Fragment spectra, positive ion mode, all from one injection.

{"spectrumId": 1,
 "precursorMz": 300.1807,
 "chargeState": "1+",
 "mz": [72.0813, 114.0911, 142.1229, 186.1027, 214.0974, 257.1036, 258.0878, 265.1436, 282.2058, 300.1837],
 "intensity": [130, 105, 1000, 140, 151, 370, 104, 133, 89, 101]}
Fragment formulas: 265.1436 C15H21O4+, 142.1229 C8H16NO+, 72.0813 C4H10N+. Best ion formula, uncertain: C15H26NO5+. RT 136 s.

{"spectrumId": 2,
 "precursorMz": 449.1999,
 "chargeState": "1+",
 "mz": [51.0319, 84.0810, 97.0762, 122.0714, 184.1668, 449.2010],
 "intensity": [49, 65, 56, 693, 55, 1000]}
Best ion formula, uncertain: C18H34NaO11+. This ion alone may not settle the call. RT 137 s.

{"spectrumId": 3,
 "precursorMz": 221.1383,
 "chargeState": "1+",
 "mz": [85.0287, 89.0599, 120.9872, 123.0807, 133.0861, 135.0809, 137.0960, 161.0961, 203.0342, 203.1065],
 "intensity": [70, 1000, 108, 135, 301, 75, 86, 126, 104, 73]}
Ion formula C10H21O5+; adduct and structure open. RT 148 s.
Ranked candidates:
  pentaethylene glycol, OCCOCCOCCOCCOCCO as [M+H-H2O]+, p=0.30
  15-Crown-5, C1COCCOCCOCCOCCO1 as [M+H]+, p=0.13
  none of these, p=0.57

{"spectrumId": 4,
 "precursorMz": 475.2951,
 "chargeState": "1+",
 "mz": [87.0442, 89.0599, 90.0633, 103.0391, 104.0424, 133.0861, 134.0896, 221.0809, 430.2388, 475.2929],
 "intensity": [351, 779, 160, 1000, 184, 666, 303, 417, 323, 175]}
Likely formula C20H40O11 ([M+NH4]+, ion C20H44NO11+). What was isolated is the M+1 isotope of that ion. RT 149 s.

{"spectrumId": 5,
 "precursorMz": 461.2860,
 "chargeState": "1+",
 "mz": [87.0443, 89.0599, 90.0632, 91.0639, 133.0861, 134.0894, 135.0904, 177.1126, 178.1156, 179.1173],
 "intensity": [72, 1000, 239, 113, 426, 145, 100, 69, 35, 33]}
Tentatively decaethylene glycol, OCCOCCOCCOCCOCCOCCOCCOCCOCCOCCO (C20H42O11, [M+H]+). What was isolated is the M+2 isotope of that ion. RT 153 s.

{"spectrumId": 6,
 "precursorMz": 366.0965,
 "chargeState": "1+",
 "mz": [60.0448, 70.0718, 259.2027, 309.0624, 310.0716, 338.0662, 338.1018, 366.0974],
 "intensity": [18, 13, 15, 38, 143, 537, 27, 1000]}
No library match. Ranked ion formulas (unconfirmed): C12H20N3O8S+ (score 0.41, explains 87%); C20H16NO6+ (score 0.10, explains 77%). Losses from the precursor: C2H4 to 338.0662. RT 155 s.

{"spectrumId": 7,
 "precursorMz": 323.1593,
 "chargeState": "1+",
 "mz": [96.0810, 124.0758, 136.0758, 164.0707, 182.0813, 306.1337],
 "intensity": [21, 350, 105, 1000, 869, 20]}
Fragments: 182.0813 C9H12NO3+, 164.0707 C9H10NO2+. Best ion formula, uncertain: C16H23N2O5+. RT 158 s.

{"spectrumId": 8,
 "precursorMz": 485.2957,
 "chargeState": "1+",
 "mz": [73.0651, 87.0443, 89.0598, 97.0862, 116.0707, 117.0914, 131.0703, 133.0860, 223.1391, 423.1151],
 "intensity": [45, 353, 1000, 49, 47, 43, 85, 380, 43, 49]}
Main product ions: 133.0860 C6H13O3+, 89.0598 C4H9O2+. Ion formula C22H45O11+; adduct and structure open. RT 160 s.
Ranked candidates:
  undecaethylene glycol, OCCOCCOCCOCCOCCOCCOCCOCCOCCOCCOCCO as [M+H-H2O]+, p=0.30
  C=COCCOCCOCCOCCOCCOCCOCCOCCOCCOCCO as [M+H]+, p=0.20
  1,4,7,10,13,16,19,22,25,28,31-undecaoxacyclotritriacontane, C1COCCOCCOCCOCCOCCOCCOCCOCCOCCOCCO1 as [M+H]+, p=0.05
  CCOCCOCCOCCOCCOCCOCCOCCOCCOCCC(=O)OC as [M+H]+, p=0.05
  none of these, p=0.40

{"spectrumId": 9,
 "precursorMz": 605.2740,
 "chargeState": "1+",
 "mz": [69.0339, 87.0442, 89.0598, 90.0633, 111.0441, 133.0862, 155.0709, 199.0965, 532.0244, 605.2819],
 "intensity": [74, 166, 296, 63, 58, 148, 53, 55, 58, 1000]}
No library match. Formula: undetermined. Small ions: 133.0862 C6H13O3+, 89.0598 C4H9O2+, 87.0442 C4H7O2+. RT 165 s.

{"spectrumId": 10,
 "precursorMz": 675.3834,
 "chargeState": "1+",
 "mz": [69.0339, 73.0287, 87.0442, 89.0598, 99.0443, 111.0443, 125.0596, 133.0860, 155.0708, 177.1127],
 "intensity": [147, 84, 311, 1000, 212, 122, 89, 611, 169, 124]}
Assigned ions: 133.0860 C6H13O3+, 89.0598 C4H9O2+. Likely formula C30H58O16 ([M+H]+, ion C30H59O16+). RT 170 s.
Ranked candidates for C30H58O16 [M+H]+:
  OCCOCCOCCOCCOCCOCCOC1COC2C(OCCOCCOCCOCCOCCOCCO)COC12 (in silico), p=0.07
  OCCOCCOCCOCCOCCOCCOCCOC1COC2C(OCCOCCOCCOCCOCCO)COC12 (in silico), p=0.04
  none of these, p=0.89

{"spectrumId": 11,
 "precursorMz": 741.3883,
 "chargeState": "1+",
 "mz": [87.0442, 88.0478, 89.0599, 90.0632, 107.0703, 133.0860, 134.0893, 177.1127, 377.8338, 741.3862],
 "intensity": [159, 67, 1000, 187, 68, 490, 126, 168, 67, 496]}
Likely formula C32H62O17 ([M+Na]+, ion C32H62NaO17+). This ion alone may not settle the call. RT 173 s.

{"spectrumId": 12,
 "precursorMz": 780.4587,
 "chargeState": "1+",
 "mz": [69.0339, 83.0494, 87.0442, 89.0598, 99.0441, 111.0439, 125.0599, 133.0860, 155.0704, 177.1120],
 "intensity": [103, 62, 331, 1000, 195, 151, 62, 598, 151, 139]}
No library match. Formula: undetermined. Small ions: 133.0860 C6H13O3+, 89.0598 C4H9O2+, 87.0442 C4H7O2+. RT 176 s.

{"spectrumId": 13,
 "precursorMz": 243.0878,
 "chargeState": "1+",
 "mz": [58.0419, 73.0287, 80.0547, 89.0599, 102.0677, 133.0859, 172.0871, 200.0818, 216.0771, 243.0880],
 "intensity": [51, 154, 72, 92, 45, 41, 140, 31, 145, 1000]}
Main product ions: 216.0771 C11H10N3O2+, 200.0818 C11H10N3O+, 172.0871 C10H10N3+, 73.0287 C3H5O2+. [M+H]+ of C12H10N4O2, probably lumichrome, Cc1cc2nc3[nH]c(=O)[nH]c(=O)c3nc2cc1C. Likely class: Pteridines and derivatives. RT 176 s.
Ranked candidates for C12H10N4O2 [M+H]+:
  lumichrome, Cc1cc2nc3[nH]c(=O)[nH]c(=O)c3nc2cc1C, p=0.81
  8,9-dimethyl-1H-pyrimido[5,4-c]cinnoline-2,4-dione, Cc1cc2nnc3c(=O)[nH]c(=O)[nH]c3c2cc1C, p=0.04
  none of these, p=0.15

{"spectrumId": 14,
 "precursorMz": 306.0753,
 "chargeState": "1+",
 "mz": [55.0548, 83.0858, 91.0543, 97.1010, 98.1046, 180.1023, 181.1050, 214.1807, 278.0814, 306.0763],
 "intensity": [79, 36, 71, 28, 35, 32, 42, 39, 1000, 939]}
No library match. Ranked ion formulas (unconfirmed): C10H16N3O6S+ (score 0.56, explains 59%); C18H12NO4+ (score 0.10, explains 51%). Top candidate: [M+H]+ of C10H15N3O6S. Assuming C10H16N3O6S+: fragment formulas: 278.0814 C9H16N3O5S+, 91.0543 C7H7+, 55.0548 C4H7+. Losses from the precursor: CO to 278.0814. RT 204 s.

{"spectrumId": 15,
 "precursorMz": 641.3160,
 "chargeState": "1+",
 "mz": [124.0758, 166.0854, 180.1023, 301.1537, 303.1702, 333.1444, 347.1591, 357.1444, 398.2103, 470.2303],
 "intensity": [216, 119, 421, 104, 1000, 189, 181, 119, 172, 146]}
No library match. Formula: undetermined. Small ions: 124.0758 C7H10NO+. RT 208 s.

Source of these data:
Organism: Homo sapiens
MS platform: Q Exactive
Method: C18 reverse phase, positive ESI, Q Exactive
Treatment: bacteriophage therapy with antibiotics
Time: day 3
Material: feces swab
Extract: ethanol-water (9:1)
Clinical group: Staphylococcus aureus device infection
Data set: Bacteriophage
